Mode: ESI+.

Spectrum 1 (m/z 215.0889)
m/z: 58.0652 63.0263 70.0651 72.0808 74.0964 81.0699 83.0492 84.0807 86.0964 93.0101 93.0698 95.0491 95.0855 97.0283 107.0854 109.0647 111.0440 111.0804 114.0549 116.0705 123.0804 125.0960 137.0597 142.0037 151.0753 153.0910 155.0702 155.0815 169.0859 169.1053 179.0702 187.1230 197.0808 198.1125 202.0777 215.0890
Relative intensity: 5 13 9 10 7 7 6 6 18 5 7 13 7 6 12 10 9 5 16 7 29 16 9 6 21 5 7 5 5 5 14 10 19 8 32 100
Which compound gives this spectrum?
Small ions: 155.0815 C7H11N2O2+, 84.0807 C5H10N+, 72.0808 C4H10N+, 70.0651 C4H8N+, 58.0652 C3H8N+. No formula scored well. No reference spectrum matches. It comes off at 107 s.

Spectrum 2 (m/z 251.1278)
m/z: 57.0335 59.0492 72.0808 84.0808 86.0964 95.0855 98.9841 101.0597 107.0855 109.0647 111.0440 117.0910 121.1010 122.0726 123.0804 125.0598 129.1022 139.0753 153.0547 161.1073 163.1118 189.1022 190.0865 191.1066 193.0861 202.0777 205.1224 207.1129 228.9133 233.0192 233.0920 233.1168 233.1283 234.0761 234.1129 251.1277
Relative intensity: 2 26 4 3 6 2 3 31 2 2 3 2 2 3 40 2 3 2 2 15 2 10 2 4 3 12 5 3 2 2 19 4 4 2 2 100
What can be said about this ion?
Losses from the precursor: CH2O2 to 205.1224. Small ions: 163.1118 C11H15O+, 161.1073 C10H13N2+, 139.0753 C8H11O2+, 129.1022 C6H13N2O+, 117.0910 C6H13O2+, 111.0440 C6H7O2+, 109.0647 C7H9O+, 101.0597 C5H9O2+, 95.0855 C7H11+, 86.0964 C5H12N+, 84.0808 C5H10N+, 72.0808 C4H10N+, 59.0492 C3H7O+, 57.0335 C3H5O+. No formula scored well. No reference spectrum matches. It comes off at 103 s.

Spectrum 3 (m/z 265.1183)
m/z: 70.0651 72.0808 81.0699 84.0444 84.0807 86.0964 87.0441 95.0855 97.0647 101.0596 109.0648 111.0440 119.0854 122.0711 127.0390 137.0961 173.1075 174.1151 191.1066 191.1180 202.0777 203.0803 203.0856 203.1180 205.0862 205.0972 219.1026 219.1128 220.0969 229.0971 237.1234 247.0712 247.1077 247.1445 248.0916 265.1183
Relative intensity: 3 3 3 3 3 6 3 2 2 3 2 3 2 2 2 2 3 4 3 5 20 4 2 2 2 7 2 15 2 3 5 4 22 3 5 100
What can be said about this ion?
Losses from the precursor: H2O to 247.1077, CH2O2 to 219.1128, C2H4O2 to 205.0972, C2H2O3 to 191.1180. Small ions: 173.1075 C11H13N2+, 127.0390 C6H7O3+, 122.0711 C6H8N3+, 119.0854 C9H11+, 111.0440 C6H7O2+, 109.0648 C7H9O+, 101.0596 C5H9O2+, 97.0647 C6H9O+, 95.0855 C7H11+, 87.0441 C4H7O2+, 86.0964 C5H12N+, 84.0807 C5H10N+, 84.0444 C4H6NO+, 81.0699 C6H9+, 72.0808 C4H10N+, 70.0651 C4H8N+. No formula scored well. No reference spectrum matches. It comes off at 107 s.

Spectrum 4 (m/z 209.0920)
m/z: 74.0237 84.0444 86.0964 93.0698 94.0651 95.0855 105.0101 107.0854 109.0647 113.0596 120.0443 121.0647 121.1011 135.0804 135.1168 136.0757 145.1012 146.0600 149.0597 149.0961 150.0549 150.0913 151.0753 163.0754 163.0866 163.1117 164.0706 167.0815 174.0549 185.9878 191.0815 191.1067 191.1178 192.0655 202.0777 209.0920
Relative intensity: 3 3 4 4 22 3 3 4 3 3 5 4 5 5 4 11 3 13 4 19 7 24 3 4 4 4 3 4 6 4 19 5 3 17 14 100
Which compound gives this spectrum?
Tentatively Kynurenine, Nc1ccccc1C(=O)CC(N)C(=O)O or a related isomer (C10H12N2O3, [M+H]+). Confidence 0.69. It comes off at 107 s.
Chance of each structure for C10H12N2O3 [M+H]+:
  0.31 Kynurenine, Nc1ccccc1C(=O)CC(N)C(=O)O
  0.69 other
Peak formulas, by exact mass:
  209.0920: precursor
  192.0655: C10H10NO3+
  191.0815: C10H11N2O2+
  174.0549: C10H8NO2+
  167.0815: C8H11N2O2+
  164.0706: C9H10NO2+
  163.0866: C9H11N2O+
  151.0753: C9H11O2+
  150.0913: C9H12NO+
  150.0549: C8H8NO2+
  149.0597: C9H9O2+
  146.0600: C9H8NO+
  136.0757: C8H10NO+
  135.0804: C9H11O+
  121.0647: C8H9O+
  120.0443: C7H6NO+
  113.0596: C6H9O2+
  109.0647: C7H9O+
  107.0854: C8H11+
  95.0855: C7H11+
  94.0651: C6H8N+
  93.0698: C7H9+
  84.0444: C4H6NO+
  74.0237: C2H4NO2+

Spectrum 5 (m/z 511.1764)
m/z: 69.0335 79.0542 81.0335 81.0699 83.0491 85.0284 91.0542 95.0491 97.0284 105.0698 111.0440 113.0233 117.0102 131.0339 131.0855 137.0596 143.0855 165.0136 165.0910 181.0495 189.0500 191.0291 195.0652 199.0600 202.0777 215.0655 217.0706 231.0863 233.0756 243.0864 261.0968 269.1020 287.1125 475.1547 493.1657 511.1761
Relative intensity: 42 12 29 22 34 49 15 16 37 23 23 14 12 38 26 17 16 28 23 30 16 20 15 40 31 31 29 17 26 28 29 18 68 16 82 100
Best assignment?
Losses from the precursor: H2O to 493.1657, 2 H2O to 475.1547. Small ions: 165.0910 C10H13O2+, 143.0855 C11H11+, 137.0596 C8H9O2+, 131.0855 C10H11+, 131.0339 C5H7O4+, 113.0233 C5H5O3+, 111.0440 C6H7O2+, 105.0698 C8H9+, 97.0284 C5H5O2+, 95.0491 C6H7O+, 91.0542 C7H7+, 85.0284 C4H5O2+, 83.0491 C5H7O+, 81.0699 C6H9+, 81.0335 C5H5O+, 79.0542 C6H7+, 69.0335 C4H5O+. No formula scored well. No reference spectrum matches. It comes off at 101 s.

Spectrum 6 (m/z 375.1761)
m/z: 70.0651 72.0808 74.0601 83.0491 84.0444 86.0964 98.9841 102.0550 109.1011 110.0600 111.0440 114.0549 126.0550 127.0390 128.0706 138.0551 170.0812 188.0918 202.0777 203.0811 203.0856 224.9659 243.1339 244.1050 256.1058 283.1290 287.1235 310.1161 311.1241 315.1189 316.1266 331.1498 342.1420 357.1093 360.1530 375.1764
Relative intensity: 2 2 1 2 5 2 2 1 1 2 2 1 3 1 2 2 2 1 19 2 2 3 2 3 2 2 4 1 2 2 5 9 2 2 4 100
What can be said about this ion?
Candidate ion formulas, none certain: C16H27N2O8+ (95% of fragment height). Under C16H27N2O8+: assigned ions: 331.1498 C14H23N2O7+, 315.1189 C13H19N2O7+, 311.1241 C14H19N2O6+, 287.1235 C12H19N2O6+, 283.1290 C13H19N2O5+, 243.1339 C11H19N2O4+, 188.0918 C8H14NO4+, 170.0812 C8H12NO3+, 138.0551 C7H8NO2+, 128.0706 C6H10NO2+, 127.0390 C6H7O3+, 126.0550 C6H8NO2+, 114.0549 C5H8NO2+, 111.0440 C6H7O2+, 110.0600 C6H8NO+, 109.1011 C8H13+, 102.0550 C4H8NO2+, 86.0964 C5H12N+, 84.0444 C4H6NO+, 83.0491 C5H7O+, 74.0601 C3H8NO+, 72.0808 C4H10N+, 70.0651 C4H8N+. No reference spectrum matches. It comes off at 99 s.

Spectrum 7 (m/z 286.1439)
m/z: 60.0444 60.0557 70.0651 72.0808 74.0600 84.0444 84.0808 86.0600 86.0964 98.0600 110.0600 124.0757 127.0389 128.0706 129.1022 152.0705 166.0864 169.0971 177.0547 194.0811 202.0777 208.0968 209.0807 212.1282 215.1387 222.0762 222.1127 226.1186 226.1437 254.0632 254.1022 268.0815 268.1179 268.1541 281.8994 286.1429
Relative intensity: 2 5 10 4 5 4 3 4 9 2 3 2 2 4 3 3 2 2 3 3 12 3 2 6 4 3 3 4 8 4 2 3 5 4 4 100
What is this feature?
Ion C17H20NO3+, likely [M+H]+ of C17H19NO3; structure open. Confidence 0.76. It comes off at 101 s.
Peak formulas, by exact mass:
  286.1429: precursor
  222.1127: C12H16NO3+
  208.0968: C11H14NO3+
  194.0811: C10H12NO3+
  177.0547: C10H9O3+
  166.0864: C9H12NO2+
  152.0705: C8H10NO2+
  128.0706: C6H10NO2+
  127.0389: C6H7O3+
  124.0757: C7H10NO+
  110.0600: C6H8NO+
  98.0600: C5H8NO+
  86.0964: C5H12N+
  86.0600: C4H8NO+
  84.0808: C5H10N+
  84.0444: C4H6NO+
  74.0600: C3H8NO+
  72.0808: C4H10N+
  70.0651: C4H8N+
  60.0444: C2H6NO+

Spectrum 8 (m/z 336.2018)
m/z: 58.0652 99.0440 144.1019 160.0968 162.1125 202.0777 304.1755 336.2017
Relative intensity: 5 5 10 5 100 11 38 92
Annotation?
Ion C15H30NO7+, likely [M+H]+ of C15H29NO7; structure open. Confidence 0.71. It comes off at 113 s.
Peak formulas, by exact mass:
  336.2017: precursor
  304.1755: C14H26NO6+
  162.1125: C7H16NO3+
  160.0968: C7H14NO3+
  144.1019: C7H14NO2+
  99.0440: C5H7O2+
  58.0652: C3H8N+

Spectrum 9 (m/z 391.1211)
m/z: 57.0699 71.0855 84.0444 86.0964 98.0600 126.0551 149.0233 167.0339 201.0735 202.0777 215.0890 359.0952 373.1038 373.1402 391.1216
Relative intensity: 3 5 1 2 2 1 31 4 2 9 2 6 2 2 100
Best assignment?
Losses from the precursor: CH4O to 359.0952. Small ions: 98.0600 C5H8NO+, 86.0964 C5H12N+, 71.0855 C5H11+, 57.0699 C4H9+. No formula scored well. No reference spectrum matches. It comes off at 112 s.

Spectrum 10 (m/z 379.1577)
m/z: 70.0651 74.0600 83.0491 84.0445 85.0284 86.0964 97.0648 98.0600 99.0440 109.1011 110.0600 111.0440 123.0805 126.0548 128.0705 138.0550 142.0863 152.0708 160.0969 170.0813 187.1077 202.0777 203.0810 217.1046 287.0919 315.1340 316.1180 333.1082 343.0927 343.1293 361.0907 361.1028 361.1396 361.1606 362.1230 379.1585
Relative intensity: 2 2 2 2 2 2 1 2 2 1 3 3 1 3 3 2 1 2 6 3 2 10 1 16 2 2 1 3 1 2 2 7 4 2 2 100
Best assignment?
Losses from the precursor: C6H10O5 to 217.1046. Small ions: 170.0813 C8H12NO3+, 160.0969 C7H14NO3+, 152.0708 C8H10NO2+, 142.0863 C7H12NO2+, 138.0550 C7H8NO2+, 128.0705 C6H10NO2+, 126.0548 C6H8NO2+, 111.0440 C6H7O2+, 110.0600 C6H8NO+, 109.1011 C8H13+, 99.0440 C5H7O2+, 98.0600 C5H8NO+, 97.0648 C6H9O+, 86.0964 C5H12N+, 85.0284 C4H5O2+, 84.0445 C4H6NO+, 83.0491 C5H7O+, 74.0600 C3H8NO+, 70.0651 C4H8N+. No formula scored well. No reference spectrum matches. It comes off at 108 s.

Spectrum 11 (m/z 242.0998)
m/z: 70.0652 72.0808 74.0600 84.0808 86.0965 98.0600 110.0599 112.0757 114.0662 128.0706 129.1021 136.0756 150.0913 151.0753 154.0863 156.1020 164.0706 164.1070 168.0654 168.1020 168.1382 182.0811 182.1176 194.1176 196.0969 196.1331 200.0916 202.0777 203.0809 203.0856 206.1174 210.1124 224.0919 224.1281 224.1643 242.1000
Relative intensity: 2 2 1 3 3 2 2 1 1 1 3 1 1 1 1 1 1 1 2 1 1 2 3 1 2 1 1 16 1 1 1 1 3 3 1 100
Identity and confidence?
Ion formula C9H17NNaO5+; adduct and structure open. Another ion of the same compound would help confirm this. It comes off at 114 s.

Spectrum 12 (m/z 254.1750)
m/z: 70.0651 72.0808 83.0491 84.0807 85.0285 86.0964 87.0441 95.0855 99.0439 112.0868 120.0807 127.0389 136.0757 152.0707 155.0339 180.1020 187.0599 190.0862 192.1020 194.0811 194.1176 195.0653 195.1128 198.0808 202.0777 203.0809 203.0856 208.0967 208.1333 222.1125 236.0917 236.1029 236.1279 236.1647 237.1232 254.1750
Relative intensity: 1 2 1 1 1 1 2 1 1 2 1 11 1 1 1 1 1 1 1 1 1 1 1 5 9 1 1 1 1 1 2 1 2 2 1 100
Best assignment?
Best ion formula, uncertain: C14H24NO3+. It comes off at 105 s.

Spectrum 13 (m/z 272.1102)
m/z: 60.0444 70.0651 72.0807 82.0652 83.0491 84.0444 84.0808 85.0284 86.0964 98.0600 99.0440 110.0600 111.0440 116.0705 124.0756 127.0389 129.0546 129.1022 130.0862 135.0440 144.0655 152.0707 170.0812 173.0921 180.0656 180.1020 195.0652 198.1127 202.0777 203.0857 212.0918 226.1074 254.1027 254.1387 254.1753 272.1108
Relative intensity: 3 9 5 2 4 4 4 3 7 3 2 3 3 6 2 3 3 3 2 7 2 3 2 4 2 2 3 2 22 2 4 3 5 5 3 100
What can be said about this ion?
Small ions: 144.0655 C6H10NO3+, 130.0862 C6H12NO2+, 129.1022 C6H13N2O+, 129.0546 C6H9O3+, 116.0705 C5H10NO2+, 110.0600 C6H8NO+, 99.0440 C5H7O2+, 98.0600 C5H8NO+, 86.0964 C5H12N+, 85.0284 C4H5O2+, 84.0808 C5H10N+, 84.0444 C4H6NO+, 83.0491 C5H7O+, 82.0652 C5H8N+, 72.0807 C4H10N+, 70.0651 C4H8N+, 60.0444 C2H6NO+. Candidate ion formulas, none certain: C16H18NOS+ (39% of fragment height). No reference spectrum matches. It comes off at 111 s.

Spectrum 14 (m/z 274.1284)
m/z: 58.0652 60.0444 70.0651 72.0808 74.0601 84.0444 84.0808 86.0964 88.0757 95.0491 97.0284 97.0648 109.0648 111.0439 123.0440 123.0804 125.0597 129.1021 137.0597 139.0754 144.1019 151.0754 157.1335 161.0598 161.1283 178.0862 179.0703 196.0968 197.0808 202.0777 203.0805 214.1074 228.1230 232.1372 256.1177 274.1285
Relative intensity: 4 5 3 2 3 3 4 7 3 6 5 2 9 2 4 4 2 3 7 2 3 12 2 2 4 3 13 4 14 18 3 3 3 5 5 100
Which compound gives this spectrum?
Best ion formula, uncertain: C12H20NO6+. Confidence 0.84. It comes off at 105 s.
Peak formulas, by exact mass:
  274.1285: precursor
  256.1177: C12H18NO5+
  228.1230: C11H18NO4+
  214.1074: C10H16NO4+
  197.0808: C10H13O4+
  196.0968: C10H14NO3+
  179.0703: C10H11O3+
  178.0862: C10H12NO2+
  161.0598: C10H9O2+
  151.0754: C9H11O2+
  144.1019: C7H14NO2+
  139.0754: C8H11O2+
  137.0597: C8H9O2+
  125.0597: C7H9O2+
  123.0440: C7H7O2+
  111.0439: C6H7O2+
  109.0648: C7H9O+
  97.0648: C6H9O+
  97.0284: C5H5O2+
  95.0491: C6H7O+
  88.0757: C4H10NO+
  86.0964: C5H12N+
  84.0808: C5H10N+
  84.0444: C4H6NO+
  74.0601: C3H8NO+
  72.0808: C4H10N+
  70.0651: C4H8N+
  60.0444: C2H6NO+
  58.0652: C3H8N+

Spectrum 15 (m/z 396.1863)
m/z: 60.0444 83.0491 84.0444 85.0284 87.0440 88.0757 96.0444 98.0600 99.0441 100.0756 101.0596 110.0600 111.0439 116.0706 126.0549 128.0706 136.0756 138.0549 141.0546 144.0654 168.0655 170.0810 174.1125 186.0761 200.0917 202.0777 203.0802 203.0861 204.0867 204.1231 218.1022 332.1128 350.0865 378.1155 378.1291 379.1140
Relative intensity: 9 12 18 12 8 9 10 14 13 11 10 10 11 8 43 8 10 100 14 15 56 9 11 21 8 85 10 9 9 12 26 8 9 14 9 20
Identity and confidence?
Small ions: 174.1125 C8H16NO3+, 170.0810 C8H12NO3+, 168.0655 C8H10NO3+, 144.0654 C6H10NO3+, 141.0546 C7H9O3+, 138.0549 C7H8NO2+, 136.0756 C8H10NO+, 128.0706 C6H10NO2+, 126.0549 C6H8NO2+, 116.0706 C5H10NO2+, 111.0439 C6H7O2+, 110.0600 C6H8NO+, 101.0596 C5H9O2+, 100.0756 C5H10NO+, 99.0441 C5H7O2+, 98.0600 C5H8NO+, 96.0444 C5H6NO+, 88.0757 C4H10NO+, 87.0440 C4H7O2+, 85.0284 C4H5O2+, 84.0444 C4H6NO+, 83.0491 C5H7O+, 60.0444 C2H6NO+. No formula scored well. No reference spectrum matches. It comes off at 106 s.

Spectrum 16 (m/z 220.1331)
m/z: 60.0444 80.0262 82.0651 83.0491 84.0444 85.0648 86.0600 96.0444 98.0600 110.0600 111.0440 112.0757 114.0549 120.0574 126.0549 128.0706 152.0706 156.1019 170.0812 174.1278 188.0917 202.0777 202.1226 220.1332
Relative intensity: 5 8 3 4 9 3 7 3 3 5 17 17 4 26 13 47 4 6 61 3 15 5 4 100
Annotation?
Ion C13H18NO2+, likely [M+H]+ of C13H17NO2; structure open. Confidence 0.78. It comes off at 104 s.
Peak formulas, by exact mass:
  220.1332: precursor
  202.1226: C13H16NO+
  174.1278: C12H16N+
  156.1019: C8H14NO2+
  152.0706: C8H10NO2+
  128.0706: C6H10NO2+
  126.0549: C6H8NO2+
  120.0574: C8H8O+•
  114.0549: C5H8NO2+
  112.0757: C6H10NO+
  111.0440: C6H7O2+
  110.0600: C6H8NO+
  98.0600: C5H8NO+
  96.0444: C5H6NO+
  86.0600: C4H8NO+
  85.0648: C5H9O+
  84.0444: C4H6NO+
  83.0491: C5H7O+
  82.0651: C5H8N+
  80.0262: C5H4O+•
  60.0444: C2H6NO+

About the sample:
Acquired on: Orbitrap Exploris 120
Preparation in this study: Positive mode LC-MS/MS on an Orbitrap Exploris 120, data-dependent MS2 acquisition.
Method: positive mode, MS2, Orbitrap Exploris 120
Material: marine dissolved organic matter
Study: DOM Interlab LCMS Study - Lab 19
